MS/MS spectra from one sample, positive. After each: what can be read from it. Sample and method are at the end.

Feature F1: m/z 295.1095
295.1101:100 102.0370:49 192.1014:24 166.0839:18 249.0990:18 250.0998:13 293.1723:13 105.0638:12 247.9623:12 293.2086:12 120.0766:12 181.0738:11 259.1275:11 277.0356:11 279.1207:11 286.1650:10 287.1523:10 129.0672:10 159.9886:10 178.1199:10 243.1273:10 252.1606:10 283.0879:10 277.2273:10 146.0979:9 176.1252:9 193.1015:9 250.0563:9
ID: Tentative composition C14H19N2O3S+. This scan alone may not settle the call. Retention time: 191 s.

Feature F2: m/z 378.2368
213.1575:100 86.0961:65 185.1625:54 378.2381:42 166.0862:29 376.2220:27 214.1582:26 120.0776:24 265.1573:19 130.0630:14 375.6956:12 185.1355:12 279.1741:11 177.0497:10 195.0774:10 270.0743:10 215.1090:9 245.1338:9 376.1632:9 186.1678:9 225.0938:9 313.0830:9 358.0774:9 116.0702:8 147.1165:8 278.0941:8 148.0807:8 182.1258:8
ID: Tentative composition C20H32N3O4+. Retention time: 188 s.
Chance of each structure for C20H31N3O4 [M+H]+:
- Val-Ile-Phe, CCC(C)C(NC(=O)C(N)C(C)C)C(=O)NC(Cc1ccccc1)C(=O)O 0.08
- Leu-Val-Phe, CC(C)CC(N)C(=O)NC(C(=O)NC(Cc1ccccc1)C(=O)O)C(C)C 0.08
- Ile-Val-Phe, CCC(C)C(N)C(=O)NC(C(=O)NC(Cc1ccccc1)C(=O)O)C(C)C 0.06
- other 0.78
Fragment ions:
- 86.0961: C5H12N+
- 116.0702: C5H10NO2+
- 130.0630: C9H8N+
- 147.1165: C11H15+
- 166.0862: C9H12NO2+
- 182.1258: C9H16N3O+
- 185.1625: C10H21N2O+
- 213.1575: C11H21N2O2+
- 265.1573: C19H21O+
- 378.2381: C20H32N3O4+ precursor

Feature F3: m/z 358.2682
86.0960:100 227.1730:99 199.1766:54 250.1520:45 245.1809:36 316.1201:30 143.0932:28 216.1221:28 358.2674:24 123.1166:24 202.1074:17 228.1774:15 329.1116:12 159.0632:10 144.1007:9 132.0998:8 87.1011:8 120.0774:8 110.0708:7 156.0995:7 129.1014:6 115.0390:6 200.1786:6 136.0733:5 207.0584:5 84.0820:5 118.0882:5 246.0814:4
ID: C18H36N3O4+; most likely C18H35N3O4 as [M+H]+. No structure assigned. Retention time: 186 s.
Chance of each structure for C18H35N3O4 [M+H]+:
- Leu-leu-leu, CC(C)CC(N)C(=O)NC(CC(C)C)C(=O)NC(CC(C)C)C(=O)O 0.14
- Ile-Ile-Ile, CCC(C)C(N)C(=O)NC(C(=O)NC(C(=O)O)C(C)CC)C(C)CC 0.04
- Ile-Leu-Leu, CCC(C)C(N)C(=O)NC(CC(C)C)C(=O)NC(CC(C)C)C(=O)O 0.03
- Leu-Ile-Leu, CCC(C)C(NC(=O)C(N)CC(C)C)C(=O)NC(CC(C)C)C(=O)O 0.03
- other 0.76
Fragment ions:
- 86.0960: C5H12N+
- 110.0708: C5H8N3+
- 115.0390: C5H7O3+
- 123.1166: C9H15+
- 129.1014: C6H13N2O+
- 132.0998: C6H14NO2+
- 136.0733: C8H10NO+
- 144.1007: C7H14NO2+
- 156.0995: C8H14NO2+
- 159.0632: C7H11O4+
- 202.1074: C9H16NO4+
- 216.1221: C10H18NO4+
- 227.1730: C12H23N2O2+
- 358.2674: C18H36N3O4+ precursor

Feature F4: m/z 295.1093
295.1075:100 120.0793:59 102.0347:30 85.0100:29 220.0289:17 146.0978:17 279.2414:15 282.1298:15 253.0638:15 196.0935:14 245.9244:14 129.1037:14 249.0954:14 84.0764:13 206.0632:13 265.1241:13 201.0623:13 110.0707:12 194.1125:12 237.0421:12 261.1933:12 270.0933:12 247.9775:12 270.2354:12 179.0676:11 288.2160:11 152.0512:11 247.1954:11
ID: C14H19N2O3S+; most likely C14H18N2O3S as [M+H]+. No structure assigned. This scan alone may not settle the call. Retention time: 185 s.
Chance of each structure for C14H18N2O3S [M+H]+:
- CC1NC(C(=O)NC(Cc2ccccc2)C(=O)O)CS1 0.18
- other 0.82
Fragment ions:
- 85.0100: C4H5S+
- 120.0793: C8H10N+
- 152.0512: C8H10NS+
- 179.0676: C10H11O3+
- 196.0935: C10H14NO3+ loss of C4H5NS
- 201.0623: C11H9N2O2+ loss of C3H10OS
- 206.0632: C11H12NOS+ loss of C3H7NO2
- 253.0638: C11H13N2O3S+ loss of C3H6
- 295.1075: C14H19N2O3S+ precursor

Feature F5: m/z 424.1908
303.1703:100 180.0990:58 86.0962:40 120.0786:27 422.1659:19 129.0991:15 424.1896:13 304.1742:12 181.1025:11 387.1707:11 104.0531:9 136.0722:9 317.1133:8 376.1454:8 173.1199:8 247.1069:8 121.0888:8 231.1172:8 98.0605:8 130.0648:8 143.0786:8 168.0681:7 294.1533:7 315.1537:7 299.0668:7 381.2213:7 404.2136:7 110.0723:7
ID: By mass alone: 130.0648 C9H8N+, 86.0962 C5H12N+. Commonly read as 86.0962 (leucine or isoleucine immonium), though other structures fit. Retention time: 194 s.

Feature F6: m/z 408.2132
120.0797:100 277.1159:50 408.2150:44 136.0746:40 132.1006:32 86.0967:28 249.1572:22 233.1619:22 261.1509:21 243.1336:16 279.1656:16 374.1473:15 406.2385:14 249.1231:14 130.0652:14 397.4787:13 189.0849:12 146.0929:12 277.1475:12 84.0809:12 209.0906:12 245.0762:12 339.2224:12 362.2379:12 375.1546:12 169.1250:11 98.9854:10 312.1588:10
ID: Tentative composition C20H30N3O6+. This scan alone may not settle the call. Retention time: 185 s.
Chance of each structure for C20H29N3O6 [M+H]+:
- Phe-Glu-Ile, CCC(C)C(NC(=O)C(CCC(=O)O)NC(=O)C(N)Cc1ccccc1)C(=O)O 0.09
- Glu-Phe-Ile, CCC(C)C(NC(=O)C(Cc1ccccc1)NC(=O)C(N)CCC(=O)O)C(=O)O 0.03
- Glu-Phe-Leu, CC(C)CC(NC(=O)C(Cc1ccccc1)NC(=O)C(N)CCC(=O)O)C(=O)O 0.03
- other 0.85
Fragment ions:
- 84.0809: C5H10N+
- 86.0967: C5H12N+
- 120.0797: C8H10N+
- 130.0652: C9H8N+
- 132.1006: C6H14NO2+
- 136.0746: C8H10NO+
- 189.0849: C7H13N2O4+
- 209.0906: C10H13N2O3+
- 233.1619: C14H21N2O+
- 249.1572: C14H21N2O2+
- 277.1159: C14H17N2O4+
- 312.1588: C19H22NO3+ loss of CH8N2O3

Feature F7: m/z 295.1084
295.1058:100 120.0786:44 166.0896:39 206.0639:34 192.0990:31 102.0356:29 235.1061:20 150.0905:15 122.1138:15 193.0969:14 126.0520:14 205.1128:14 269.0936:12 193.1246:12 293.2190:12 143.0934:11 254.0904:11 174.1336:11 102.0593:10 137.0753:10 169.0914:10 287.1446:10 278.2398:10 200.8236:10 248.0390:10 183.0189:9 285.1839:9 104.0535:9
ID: Tentative composition C14H19N2O3S+. This scan alone may not settle the call. Retention time: 192 s.

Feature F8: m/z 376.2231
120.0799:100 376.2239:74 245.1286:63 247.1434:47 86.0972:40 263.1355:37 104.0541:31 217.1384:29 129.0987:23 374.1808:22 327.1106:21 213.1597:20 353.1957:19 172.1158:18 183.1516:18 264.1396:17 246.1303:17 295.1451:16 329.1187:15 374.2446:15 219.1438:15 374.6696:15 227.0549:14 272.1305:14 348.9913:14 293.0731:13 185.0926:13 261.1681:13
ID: C20H30N3O4+; most likely C20H29N3O4 as [M+H]+. No structure assigned. This scan alone may not settle the call. Retention time: 186 s.
Chance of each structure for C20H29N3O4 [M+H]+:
- Ile-Phe-Pro, CCC(C)C(N)C(=O)NC(Cc1ccccc1)C(=O)N1CCCC1C(=O)O 0.10
- Ile-Pro-Phe, CCC(C)C(N)C(=O)N1CCCC1C(=O)NC(Cc1ccccc1)C(=O)O 0.10
- Leu-Pro-Phe, CC(C)CC(N)C(=O)N1CCCC1C(=O)NC(Cc1ccccc1)C(=O)O 0.10
- Leu-Phe-Pro, CC(C)CC(N)C(=O)NC(Cc1ccccc1)C(=O)N1CCCC1C(=O)O 0.08
- CC(C)CC(N)C(=O)N1CCC(C(=O)NC(C(=O)O)c2ccccc2)CC1 0.04
- other 0.58
Fragment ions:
- 86.0972: C5H12N+
- 120.0799: C8H10N+
- 263.1355: C14H19N2O3+
- 376.2239: C20H30N3O4+ precursor

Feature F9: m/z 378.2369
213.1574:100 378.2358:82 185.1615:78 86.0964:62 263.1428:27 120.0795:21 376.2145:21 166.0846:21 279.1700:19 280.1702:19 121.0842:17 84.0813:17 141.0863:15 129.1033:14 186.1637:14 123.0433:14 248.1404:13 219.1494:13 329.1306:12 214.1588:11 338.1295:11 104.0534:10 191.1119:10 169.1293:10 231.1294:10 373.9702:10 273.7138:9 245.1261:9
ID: Tentative composition C20H32N3O4+. Retention time: 187 s.
Chance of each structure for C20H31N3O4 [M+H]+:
- Val-Ile-Phe, CCC(C)C(NC(=O)C(N)C(C)C)C(=O)NC(Cc1ccccc1)C(=O)O 0.14
- Leu-Val-Phe, CC(C)CC(N)C(=O)NC(C(=O)NC(Cc1ccccc1)C(=O)O)C(C)C 0.07
- Ile-Val-Phe, CCC(C)C(N)C(=O)NC(C(=O)NC(Cc1ccccc1)C(=O)O)C(C)C 0.07
- Val-Leu-Phe, CC(C)CC(NC(=O)C(N)C(C)C)C(=O)NC(Cc1ccccc1)C(=O)O 0.05
- other 0.67
Fragment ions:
- 84.0813: C5H10N+
- 86.0964: C5H12N+
- 120.0795: C8H10N+
- 121.0842: C5H13O3+
- 123.0433: C7H7O2+
- 166.0846: C9H12NO2+
- 185.1615: C10H21N2O+
- 213.1574: C11H21N2O2+
- 219.1494: C13H19N2O+
- 245.1261: C14H17N2O2+
- 248.1404: C18H18N+
- 263.1428: C19H19O+
- 279.1700: C15H23N2O3+ loss of C5H9NO
- 280.1702: C19H22NO+ loss of CH10N2O3
- 378.2358: C20H32N3O4+ precursor

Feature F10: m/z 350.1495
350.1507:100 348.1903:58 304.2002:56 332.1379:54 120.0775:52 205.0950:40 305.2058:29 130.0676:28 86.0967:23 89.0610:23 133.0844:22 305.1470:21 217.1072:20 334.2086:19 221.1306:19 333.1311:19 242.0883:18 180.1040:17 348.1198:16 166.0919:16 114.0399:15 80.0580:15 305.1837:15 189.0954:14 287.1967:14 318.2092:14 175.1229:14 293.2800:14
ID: Neutral losses: H2O to 332.1379. By mass alone: 86.0967 C5H12N+. Commonly read as 86.0967 (leucine or isoleucine immonium), though other structures fit. Retention time: 195 s.

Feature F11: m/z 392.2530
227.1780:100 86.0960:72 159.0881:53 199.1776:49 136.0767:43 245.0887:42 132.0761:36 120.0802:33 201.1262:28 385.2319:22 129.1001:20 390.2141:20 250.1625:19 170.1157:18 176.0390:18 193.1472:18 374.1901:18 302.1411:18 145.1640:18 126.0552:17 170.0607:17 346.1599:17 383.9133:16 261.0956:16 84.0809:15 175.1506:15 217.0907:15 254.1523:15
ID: Tentative composition C21H34N3O4+. Retention time: 195 s.
Chance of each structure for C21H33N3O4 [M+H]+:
- Leu-Leu-Phe, CC(C)CC(N)C(=O)NC(CC(C)C)C(=O)NC(Cc1ccccc1)C(=O)O 0.15
- Leu-Ile-Phe, CCC(C)C(NC(=O)C(N)CC(C)C)C(=O)NC(Cc1ccccc1)C(=O)O 0.06
- Leu-Phe-Leu, CC(C)CC(N)C(=O)NC(Cc1ccccc1)C(=O)NC(CC(C)C)C(=O)O 0.05
- Ile-Phe-Leu, CCC(C)C(N)C(=O)NC(Cc1ccccc1)C(=O)NC(CC(C)C)C(=O)O 0.04
- Ile-Ile-Phe, CCC(C)C(N)C(=O)NC(C(=O)NC(Cc1ccccc1)C(=O)O)C(C)CC 0.03
- other 0.67
Fragment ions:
- 84.0809: C5H10N+
- 86.0960: C5H12N+
- 120.0802: C8H10N+
- 126.0552: C6H8NO2+
- 129.1001: C6H13N2O+
- 132.0761: C4H10N3O2+
- 170.1157: C9H16NO2+
- 199.1776: C11H23N2O+
- 201.1262: C14H17O+
- 227.1780: C17H23+

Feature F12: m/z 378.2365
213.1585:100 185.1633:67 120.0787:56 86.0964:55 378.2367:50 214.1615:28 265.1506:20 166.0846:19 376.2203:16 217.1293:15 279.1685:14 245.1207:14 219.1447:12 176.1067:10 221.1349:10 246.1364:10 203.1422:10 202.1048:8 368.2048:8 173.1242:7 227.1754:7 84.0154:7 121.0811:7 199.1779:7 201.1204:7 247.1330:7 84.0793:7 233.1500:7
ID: Tentatively Val-Leu-Phe, CC(C)CC(NC(=O)C(N)C(C)C)C(=O)NC(Cc1ccccc1)C(=O)O or a related isomer (C20H31N3O4, [M+H]+). Class: Polypeptides. Retention time: 181 s.
Chance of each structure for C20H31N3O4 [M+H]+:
- Leu-Val-Phe, CC(C)CC(N)C(=O)NC(C(=O)NC(Cc1ccccc1)C(=O)O)C(C)C 0.15
- Ile-Val-Phe, CCC(C)C(N)C(=O)NC(C(=O)NC(Cc1ccccc1)C(=O)O)C(C)C 0.08
- Val-Ile-Phe, CCC(C)C(NC(=O)C(N)C(C)C)C(=O)NC(Cc1ccccc1)C(=O)O 0.05
- Val-Leu-Phe, CC(C)CC(NC(=O)C(N)C(C)C)C(=O)NC(Cc1ccccc1)C(=O)O 0.04
- other 0.68
Fragment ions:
- 84.0793: C5H10N+
- 86.0964: C5H12N+
- 120.0787: C8H10N+
- 166.0846: C9H12NO2+
- 176.1067: C11H14NO+
- 185.1633: C10H21N2O+
- 199.1779: C11H23N2O+
- 201.1204: C9H17N2O3+
- 202.1048: C9H16NO4+
- 203.1422: C14H19O+
- 213.1585: C11H21N2O2+
- 265.1506: C14H21N2O3+
- 279.1685: C15H23N2O3+ loss of C5H9NO
- 378.2367: C20H32N3O4+ precursor

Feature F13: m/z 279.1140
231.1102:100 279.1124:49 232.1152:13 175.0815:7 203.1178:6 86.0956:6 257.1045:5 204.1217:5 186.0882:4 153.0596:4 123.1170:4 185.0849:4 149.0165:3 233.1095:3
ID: Neutral losses: CH4S to 231.1102. Formula candidates: C14H19N2O2S+ 0.61. Top candidate: [M+H]+ of C14H18N2O2S. If C14H19N2O2S+: peaks explained: 231.1102 C13H15N2O2+, 186.0882 C12H12NO+, 86.0956 C5H12N+. Retention time: 192 s.

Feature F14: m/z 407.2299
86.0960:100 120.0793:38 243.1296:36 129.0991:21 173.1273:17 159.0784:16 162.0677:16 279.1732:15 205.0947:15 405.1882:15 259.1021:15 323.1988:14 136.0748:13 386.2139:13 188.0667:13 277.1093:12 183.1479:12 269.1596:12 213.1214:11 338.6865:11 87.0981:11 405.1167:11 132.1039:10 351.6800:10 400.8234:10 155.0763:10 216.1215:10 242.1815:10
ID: Tentative composition C20H31N4O5+. The call may need more than this one scan. Retention time: 181 s.
Chance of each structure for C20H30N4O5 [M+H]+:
- Ile-Gln-Phe, CCC(C)C(N)C(=O)NC(CCC(N)=O)C(=O)NC(Cc1ccccc1)C(=O)O 0.19
- Leu-Gln-Phe, CC(C)CC(N)C(=O)NC(CCC(N)=O)C(=O)NC(Cc1ccccc1)C(=O)O 0.06
- other 0.75
Fragment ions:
- 86.0960: C5H12N+
- 120.0793: C8H10N+
- 136.0748: C8H10NO+
- 159.0784: C11H11O+
- 173.1273: C8H17N2O2+
- 183.1479: C10H19N2O+
- 205.0947: C11H13N2O2+
- 213.1214: C10H17N2O3+
- 216.1215: C10H18NO4+
- 243.1296: C11H19N2O4+
- 259.1021: C9H15N4O5+
- 269.1596: C12H21N4O3+

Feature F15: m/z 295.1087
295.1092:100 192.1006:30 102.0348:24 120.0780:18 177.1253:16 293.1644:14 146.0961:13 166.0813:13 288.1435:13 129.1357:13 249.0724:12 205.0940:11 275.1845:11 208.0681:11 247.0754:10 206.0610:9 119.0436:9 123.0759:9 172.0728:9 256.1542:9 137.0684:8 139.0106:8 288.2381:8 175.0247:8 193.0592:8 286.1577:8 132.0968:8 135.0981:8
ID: Tentative composition C14H19N2O3S+. This scan alone may not settle the call. Retention time: 188 s.
Fragment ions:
- 102.0348: C4H8NS+
- 119.0436: C3H7N2O3+
- 123.0759: C3H11N2O3+
- 137.0684: C7H9N2O+
- 146.0961: C10H12N+
- 172.0728: C11H10NO+
- 177.1253: C12H17O+
- 192.1006: C11H14NO2+
- 193.0592: C9H9N2O3+
- 205.0940: C11H13N2O2+ loss of C3H6OS
- 206.0610: C11H12NOS+ loss of C3H7NO2
- 295.1092: C14H19N2O3S+ precursor

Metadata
Sample origin: Mus musculus
Mass spectrometer: maXis
Preparation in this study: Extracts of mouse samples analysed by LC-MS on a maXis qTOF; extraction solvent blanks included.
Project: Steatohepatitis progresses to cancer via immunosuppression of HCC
Keywords: HCC, NAFLD, NASH
